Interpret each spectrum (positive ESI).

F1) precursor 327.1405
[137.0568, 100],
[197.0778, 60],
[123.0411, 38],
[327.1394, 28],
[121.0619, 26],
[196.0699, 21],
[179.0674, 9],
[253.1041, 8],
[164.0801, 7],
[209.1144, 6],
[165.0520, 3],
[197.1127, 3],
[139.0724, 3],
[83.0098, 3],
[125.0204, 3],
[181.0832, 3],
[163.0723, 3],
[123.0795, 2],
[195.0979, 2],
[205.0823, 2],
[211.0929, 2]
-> C14H24NaO7+; most likely C14H24O7 as [M+Na]+. No structure assigned. It comes off at 386 s.
Annotated peaks: 121.0619 C6H10NaO+ | 137.0568 C6H10NaO2+ | 179.0674 C8H12NaO3+ | 197.0778 C8H14NaO4+ | 209.1144 C10H18NaO3+ | 253.1041 C11H18NaO5+ loss of C3H6O2 | 327.1394 precursor

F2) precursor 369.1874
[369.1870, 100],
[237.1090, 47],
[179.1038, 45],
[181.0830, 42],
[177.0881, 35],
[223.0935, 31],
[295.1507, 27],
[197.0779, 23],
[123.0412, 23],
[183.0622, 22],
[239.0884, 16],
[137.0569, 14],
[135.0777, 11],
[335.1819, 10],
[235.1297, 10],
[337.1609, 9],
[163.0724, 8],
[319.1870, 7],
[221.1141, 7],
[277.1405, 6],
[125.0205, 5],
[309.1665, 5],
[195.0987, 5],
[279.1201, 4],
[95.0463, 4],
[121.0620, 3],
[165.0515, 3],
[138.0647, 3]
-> C17H30NaO7+; most likely C17H30O7 as [M+Na]+. No structure assigned. It comes off at 387 s.
Annotated peaks: 95.0463 C4H8NaO+ | 121.0620 C6H10NaO+ | 125.0205 C4H6NaO3+ | 135.0777 C7H12NaO+ | 137.0569 C6H10NaO2+ | 163.0724 C8H12NaO2+ | 165.0515 C7H10NaO3+ | 177.0881 C9H14NaO2+ | 179.1038 C9H16NaO2+ | 181.0830 C8H14NaO3+ | 183.0622 C7H12NaO4+ | 195.0987 C9H16NaO3+ | 197.0779 C8H14NaO4+ | 221.1141 C11H18NaO3+ | 223.0935 C10H16NaO4+ | 235.1297 C12H20NaO3+ | 237.1090 C11H18NaO4+ | 239.0884 C10H16NaO5+ | 277.1405 C14H22NaO4+ loss of C3H8O3 | 279.1201 C13H20NaO5+ loss of C4H10O2 | 295.1507 C14H24NaO5+ loss of C3H6O2 | 309.1665 C15H26NaO5+ loss of C2H4O2 | 337.1609 C16H26NaO6+ loss of CH4O | 369.1870 precursor

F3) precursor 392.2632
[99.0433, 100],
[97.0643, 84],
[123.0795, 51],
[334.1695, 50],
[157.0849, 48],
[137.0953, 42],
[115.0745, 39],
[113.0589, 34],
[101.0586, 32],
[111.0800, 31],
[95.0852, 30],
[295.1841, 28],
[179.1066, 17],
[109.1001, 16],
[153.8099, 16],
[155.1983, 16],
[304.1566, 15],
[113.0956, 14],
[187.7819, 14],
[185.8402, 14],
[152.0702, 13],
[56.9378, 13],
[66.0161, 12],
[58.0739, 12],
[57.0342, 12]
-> Tentative composition C19H38NO7+. It comes off at 387 s.
Annotated peaks: 57.0342 C3H5O+ | 95.0852 C7H11+ | 97.0643 C6H9O+ | 99.0433 C5H7O2+ | 101.0586 C5H9O2+ | 109.1001 C8H13+ | 111.0800 C7H11O+ | 113.0589 C6H9O2+ | 113.0956 C7H13O+ | 115.0745 C6H11O2+ | 123.0795 C8H11O+ | 137.0953 C9H13O+ | 152.0702 C8H10NO2+ | 157.0849 C8H13O3+ | 179.1066 C11H15O2+

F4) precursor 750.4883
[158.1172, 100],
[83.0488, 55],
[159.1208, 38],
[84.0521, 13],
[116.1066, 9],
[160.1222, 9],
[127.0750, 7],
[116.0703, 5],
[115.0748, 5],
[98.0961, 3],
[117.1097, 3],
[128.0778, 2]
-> Tentative composition C40H68N3O10+. It comes off at 390 s.
Candidates for C40H67N3O10 [M+H]+, with the chance of each: 0.13 COC1(C)CC(OC2C(C)C(=O)N(C)C(Cc3ccccc3)C(=O)N(C)CC(C)CC(C)(O)C(OC3OC(C)CC(N(C)C)C3O)C2C)OC(C)C1O | 0.87 other
Annotated peaks: 83.0488 C5H7O+ | 115.0748 C6H11O2+ | 116.0703 C5H10NO2+ | 116.1066 C6H14NO+ | 127.0750 C7H11O2+ | 158.1172 C8H16NO2+

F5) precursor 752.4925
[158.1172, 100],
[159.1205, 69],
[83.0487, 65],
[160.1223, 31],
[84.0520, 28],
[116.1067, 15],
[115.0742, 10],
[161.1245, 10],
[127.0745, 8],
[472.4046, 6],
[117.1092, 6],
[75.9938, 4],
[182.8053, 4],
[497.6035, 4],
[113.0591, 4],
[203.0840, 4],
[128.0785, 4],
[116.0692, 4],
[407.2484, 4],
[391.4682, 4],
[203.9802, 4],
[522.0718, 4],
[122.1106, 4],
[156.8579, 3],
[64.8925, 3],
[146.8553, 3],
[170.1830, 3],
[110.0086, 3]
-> Tentative composition C41H70NO11+. It comes off at 392 s.
Annotated peaks: 83.0487 C5H7O+ | 115.0742 C6H11O2+ | 116.1067 C6H14NO+ | 127.0745 C7H11O2+ | 158.1172 C8H16NO2+

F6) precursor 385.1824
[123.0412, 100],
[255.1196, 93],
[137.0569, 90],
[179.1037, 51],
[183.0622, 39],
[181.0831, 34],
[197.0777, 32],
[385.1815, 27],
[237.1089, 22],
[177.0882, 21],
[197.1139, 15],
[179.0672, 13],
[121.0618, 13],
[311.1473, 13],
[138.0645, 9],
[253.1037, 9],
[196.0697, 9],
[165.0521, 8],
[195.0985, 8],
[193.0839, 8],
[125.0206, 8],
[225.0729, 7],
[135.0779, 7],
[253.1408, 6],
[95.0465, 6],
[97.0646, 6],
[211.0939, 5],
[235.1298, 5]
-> Tentative composition C17H30NaO8+. It comes off at 394 s.
Annotated peaks: 95.0465 C4H8NaO+ | 97.0646 C6H9O+ | 121.0618 C6H10NaO+ | 125.0206 C4H6NaO3+ | 135.0779 C7H12NaO+ | 137.0569 C6H10NaO2+ | 165.0521 C7H10NaO3+ | 177.0882 C9H14NaO2+ | 179.0672 C8H12NaO3+ | 179.1037 C9H16NaO2+ | 181.0831 C8H14NaO3+ | 183.0622 C7H12NaO4+ | 195.0985 C9H16NaO3+ | 197.0777 C8H14NaO4+ | 197.1139 C9H18NaO3+ | 211.0939 C9H16NaO4+ | 225.0729 C9H14NaO5+ | 235.1298 C12H20NaO3+ | 237.1089 C11H18NaO4+ | 253.1037 C11H18NaO5+ | 253.1408 C12H22NaO4+ | 255.1196 C11H20NaO5+ | 311.1473 C16H23O6+ loss of CH7NaO2 | 385.1815 precursor

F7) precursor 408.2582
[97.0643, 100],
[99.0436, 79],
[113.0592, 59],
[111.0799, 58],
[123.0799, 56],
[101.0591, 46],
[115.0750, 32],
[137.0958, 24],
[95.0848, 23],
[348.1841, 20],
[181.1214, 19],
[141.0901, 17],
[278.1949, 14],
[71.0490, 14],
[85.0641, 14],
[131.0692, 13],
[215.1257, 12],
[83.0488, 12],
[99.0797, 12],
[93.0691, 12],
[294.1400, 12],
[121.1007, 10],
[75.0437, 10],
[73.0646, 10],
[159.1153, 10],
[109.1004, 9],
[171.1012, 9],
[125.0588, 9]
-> C19H38NO8+; most likely C19H34O8 as [M+NH4]+. No structure assigned. It comes off at 396 s.
Annotated peaks: 71.0490 C4H7O+ | 73.0646 C4H9O+ | 75.0437 C3H7O2+ | 83.0488 C5H7O+ | 85.0641 C5H9O+ | 93.0691 C7H9+ | 95.0848 C7H11+ | 97.0643 C6H9O+ | 99.0436 C5H7O2+ | 99.0797 C6H11O+ | 101.0591 C5H9O2+ | 109.1004 C8H13+ | 111.0799 C7H11O+ | 113.0592 C6H9O2+ | 115.0750 C6H11O2+ | 121.1007 C9H13+ | 123.0799 C8H11O+ | 125.0588 C7H9O2+ | 131.0692 C6H11O3+ | 137.0958 C9H13O+ | 141.0901 C8H13O2+ | 159.1153 C12H15+ | 171.1012 C9H15O3+ | 181.1214 C11H17O2+ | 278.1949 C13H28NO5+

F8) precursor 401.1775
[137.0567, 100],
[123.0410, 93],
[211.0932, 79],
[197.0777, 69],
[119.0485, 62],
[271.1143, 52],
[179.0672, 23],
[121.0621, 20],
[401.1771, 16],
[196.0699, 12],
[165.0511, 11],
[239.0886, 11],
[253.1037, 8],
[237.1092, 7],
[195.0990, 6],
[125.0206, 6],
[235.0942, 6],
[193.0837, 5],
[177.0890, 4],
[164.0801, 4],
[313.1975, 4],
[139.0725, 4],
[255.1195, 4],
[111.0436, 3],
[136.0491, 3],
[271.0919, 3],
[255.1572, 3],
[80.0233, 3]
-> Ranked ion formulas (unconfirmed): C17H30NaO9+, score 0.20. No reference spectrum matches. It comes off at 398 s.

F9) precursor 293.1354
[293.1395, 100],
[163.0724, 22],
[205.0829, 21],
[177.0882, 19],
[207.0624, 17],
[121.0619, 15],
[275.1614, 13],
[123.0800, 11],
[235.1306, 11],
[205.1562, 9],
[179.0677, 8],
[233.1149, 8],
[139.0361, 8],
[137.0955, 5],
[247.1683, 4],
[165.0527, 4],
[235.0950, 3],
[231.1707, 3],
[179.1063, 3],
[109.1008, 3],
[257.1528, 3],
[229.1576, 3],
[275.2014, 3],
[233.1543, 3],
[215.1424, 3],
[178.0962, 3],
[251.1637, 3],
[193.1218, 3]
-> Losses from the precursor: C2H4O2 to 233.1149. Fragments with one fitting formula: 137.0955 C9H13O+, 123.0800 C8H11O+, 109.1008 C8H13+. Ranked ion formulas (unconfirmed): C14H22NaO5+, score 0.10. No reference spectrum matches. It comes off at 398 s.

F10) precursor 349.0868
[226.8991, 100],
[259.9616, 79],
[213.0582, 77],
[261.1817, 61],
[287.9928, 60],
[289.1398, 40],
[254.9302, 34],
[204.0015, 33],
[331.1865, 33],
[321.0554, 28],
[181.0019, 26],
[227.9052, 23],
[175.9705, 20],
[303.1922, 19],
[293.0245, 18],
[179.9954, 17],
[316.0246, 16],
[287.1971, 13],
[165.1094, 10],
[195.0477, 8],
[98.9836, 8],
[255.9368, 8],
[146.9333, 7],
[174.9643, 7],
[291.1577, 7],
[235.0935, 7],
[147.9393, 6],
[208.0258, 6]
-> Losses from the precursor: C2H4 to 321.0554, C4H8 to 293.0245. No confident formula. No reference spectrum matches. It comes off at 401 s.

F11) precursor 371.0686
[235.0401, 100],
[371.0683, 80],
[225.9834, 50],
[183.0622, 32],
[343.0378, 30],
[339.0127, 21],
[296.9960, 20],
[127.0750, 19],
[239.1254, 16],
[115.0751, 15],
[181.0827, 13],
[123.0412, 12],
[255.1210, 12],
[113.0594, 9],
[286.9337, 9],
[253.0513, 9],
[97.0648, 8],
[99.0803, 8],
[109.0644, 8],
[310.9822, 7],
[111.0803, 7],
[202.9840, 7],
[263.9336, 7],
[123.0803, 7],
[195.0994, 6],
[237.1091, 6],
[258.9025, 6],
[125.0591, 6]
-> Losses from the precursor: C2H4 to 343.0378. Fragments with one fitting formula: 127.0750 C7H11O2+, 125.0591 C7H9O2+, 123.0803 C8H11O+, 115.0751 C6H11O2+, 113.0594 C6H9O2+, 111.0803 C7H11O+, 109.0644 C7H9O+, 99.0803 C6H11O+, 97.0648 C6H9O+. No confident formula. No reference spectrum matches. It comes off at 401 s.

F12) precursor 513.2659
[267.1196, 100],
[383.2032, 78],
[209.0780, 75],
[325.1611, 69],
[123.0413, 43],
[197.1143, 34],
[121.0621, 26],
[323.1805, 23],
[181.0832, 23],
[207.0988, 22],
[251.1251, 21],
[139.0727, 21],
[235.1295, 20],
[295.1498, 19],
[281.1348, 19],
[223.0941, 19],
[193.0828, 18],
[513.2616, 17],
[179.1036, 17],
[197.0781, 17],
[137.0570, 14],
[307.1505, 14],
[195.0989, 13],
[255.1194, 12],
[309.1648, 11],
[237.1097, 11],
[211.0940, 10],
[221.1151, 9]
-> C24H42NaO10+; most likely C24H42O10 as [M+Na]+. No structure assigned. It comes off at 401 s.
Annotated peaks: 121.0621 C6H10NaO+ | 137.0570 C6H10NaO2+ | 139.0727 C6H12NaO2+ | 179.1036 C9H16NaO2+ | 181.0832 C8H14NaO3+ | 193.0828 C9H14NaO3+ | 195.0989 C9H16NaO3+ | 197.0781 C8H14NaO4+ | 197.1143 C9H18NaO3+ | 207.0988 C10H16NaO3+ | 209.0780 C9H14NaO4+ | 211.0940 C9H16NaO4+ | 223.0941 C10H16NaO4+ | 235.1295 C12H20NaO3+ | 237.1097 C11H18NaO4+ | 251.1251 C12H20NaO4+ | 255.1194 C11H20NaO5+ | 267.1196 C12H20NaO5+ | 281.1348 C13H22NaO5+ | 295.1498 C14H24NaO5+ | 307.1505 C15H24NaO5+ | 325.1611 C15H26NaO6+ | 383.2032 C18H32NaO7+ | 513.2616 precursor

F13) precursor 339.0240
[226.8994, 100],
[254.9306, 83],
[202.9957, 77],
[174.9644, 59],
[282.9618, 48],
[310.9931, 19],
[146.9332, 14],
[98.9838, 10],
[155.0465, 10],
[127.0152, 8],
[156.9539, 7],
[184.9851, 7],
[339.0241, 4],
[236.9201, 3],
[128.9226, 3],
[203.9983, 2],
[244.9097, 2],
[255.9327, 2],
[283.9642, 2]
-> Tentative composition C8H21O6P2S2+. It comes off at 402 s.
Candidates for C8H20O6P2S2 [M+H]+, with the chance of each: 0.36 CCOP(=O)(OCC)SSP(=O)(OCC)OCC | 0.64 other
Annotated peaks: 174.9644 C2H8O3PS2+ | 202.9957 C4H12O3PS2+ | 226.8994 H5O6P2S2+ | 254.9306 C2H9O6P2S2+ loss of C6H12 | 282.9618 C4H13O6P2S2+ loss of C4H8 | 310.9931 C6H17O6P2S2+ loss of C2H4 | 339.0241 precursor

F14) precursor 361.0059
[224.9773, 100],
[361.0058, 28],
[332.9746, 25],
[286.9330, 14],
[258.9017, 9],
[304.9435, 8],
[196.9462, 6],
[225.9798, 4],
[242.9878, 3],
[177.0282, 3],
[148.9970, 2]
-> Likely inorganic or metal-containing ion. It comes off at 402 s.

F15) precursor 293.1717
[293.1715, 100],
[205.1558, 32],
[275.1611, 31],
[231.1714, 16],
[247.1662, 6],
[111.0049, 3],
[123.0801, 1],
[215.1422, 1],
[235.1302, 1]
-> C15H26NaO4+; most likely C15H26O4 as [M+Na]+. No structure assigned. It comes off at 404 s.
Annotated peaks: 111.0049 C3H4NaO3+ | 123.0801 C8H11O+ | 205.1558 C12H22NaO+ loss of C3H4O3 | 231.1714 C14H24NaO+ loss of CH2O3 | 247.1662 C14H24NaO2+ loss of CH2O2 | 275.1611 C15H24NaO3+ loss of H2O | 293.1715 precursor

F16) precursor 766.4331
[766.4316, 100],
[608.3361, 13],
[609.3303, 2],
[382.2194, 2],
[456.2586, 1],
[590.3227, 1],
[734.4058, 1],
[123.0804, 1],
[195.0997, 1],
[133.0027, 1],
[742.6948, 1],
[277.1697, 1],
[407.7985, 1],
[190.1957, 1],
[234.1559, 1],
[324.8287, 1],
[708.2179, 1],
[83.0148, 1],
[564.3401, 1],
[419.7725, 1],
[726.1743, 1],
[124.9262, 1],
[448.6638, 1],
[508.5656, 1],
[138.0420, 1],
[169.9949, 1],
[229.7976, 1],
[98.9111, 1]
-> C38H65NNaO13+; most likely C38H65NO13 as [M+Na]+. No structure assigned. Class: Organooxygen compounds. Another ion of the same compound would help confirm this. It comes off at 411 s.
Annotated peaks: 123.0804 C8H11O+ | 382.2194 C18H33NNaO6+ | 456.2586 C23H38NO8+ | 734.4058 C37H61NNaO12+ loss of CH4O | 766.4316 precursor

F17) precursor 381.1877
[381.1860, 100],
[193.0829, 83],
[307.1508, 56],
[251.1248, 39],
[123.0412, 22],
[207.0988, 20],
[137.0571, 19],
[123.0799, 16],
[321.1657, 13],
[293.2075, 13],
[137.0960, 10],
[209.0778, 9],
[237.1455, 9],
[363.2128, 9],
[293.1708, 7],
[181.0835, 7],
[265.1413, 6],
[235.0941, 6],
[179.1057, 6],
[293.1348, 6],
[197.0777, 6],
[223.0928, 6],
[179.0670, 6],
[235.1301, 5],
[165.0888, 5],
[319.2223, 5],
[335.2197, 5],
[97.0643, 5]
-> C18H30NaO7+; most likely C18H30O7 as [M+Na]+. No structure assigned. It comes off at 413 s.
Annotated peaks: 97.0643 C6H9O+ | 123.0799 C8H11O+ | 137.0571 C6H10NaO2+ | 137.0960 C9H13O+ | 165.0888 C8H14NaO2+ | 179.0670 C8H12NaO3+ | 179.1057 C11H15O2+ | 181.0835 C8H14NaO3+ | 193.0829 C9H14NaO3+ | 197.0777 C8H14NaO4+ | 207.0988 C10H16NaO3+ | 209.0778 C9H14NaO4+ | 223.0928 C10H16NaO4+ | 235.0941 C11H16NaO4+ | 235.1301 C12H20NaO3+ | 237.1455 C12H22NaO3+ | 251.1248 C12H20NaO4+ | 293.1348 C14H22NaO5+ loss of C4H8O2 | 293.1708 C15H26NaO4+ loss of C3H4O3 | 293.2075 C16H30NaO3+ loss of C2O4 | 307.1508 C15H24NaO5+ loss of C3H6O2 | 321.1657 C16H26NaO5+ loss of C2H4O2 | 381.1860 precursor

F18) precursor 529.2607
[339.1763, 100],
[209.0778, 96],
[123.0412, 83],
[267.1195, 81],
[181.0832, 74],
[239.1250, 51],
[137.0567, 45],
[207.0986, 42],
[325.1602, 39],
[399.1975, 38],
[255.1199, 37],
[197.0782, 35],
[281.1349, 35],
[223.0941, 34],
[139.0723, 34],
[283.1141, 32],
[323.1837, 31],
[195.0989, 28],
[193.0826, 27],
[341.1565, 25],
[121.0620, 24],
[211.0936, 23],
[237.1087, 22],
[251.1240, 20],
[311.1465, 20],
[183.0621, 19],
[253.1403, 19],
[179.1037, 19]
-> Ranked ion formulas (unconfirmed): C24H42NaO11+, score 0.44. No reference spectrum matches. It comes off at 417 s.

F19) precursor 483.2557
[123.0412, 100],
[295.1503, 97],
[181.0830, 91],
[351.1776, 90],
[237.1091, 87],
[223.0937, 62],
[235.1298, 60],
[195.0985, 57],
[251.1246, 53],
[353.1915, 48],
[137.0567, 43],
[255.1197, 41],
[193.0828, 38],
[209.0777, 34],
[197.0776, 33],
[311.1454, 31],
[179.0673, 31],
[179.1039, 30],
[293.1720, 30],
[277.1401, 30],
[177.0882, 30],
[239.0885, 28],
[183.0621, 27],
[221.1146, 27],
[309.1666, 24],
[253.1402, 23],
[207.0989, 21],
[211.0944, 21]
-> Ranked ion formulas (unconfirmed): C23H40NaO9+, score 0.22. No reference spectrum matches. It comes off at 418 s.

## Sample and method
Acquired on: LTQ Orbitrap Elite
This injection: run type: standard; material: sea spray aerosol on filter
Dataset: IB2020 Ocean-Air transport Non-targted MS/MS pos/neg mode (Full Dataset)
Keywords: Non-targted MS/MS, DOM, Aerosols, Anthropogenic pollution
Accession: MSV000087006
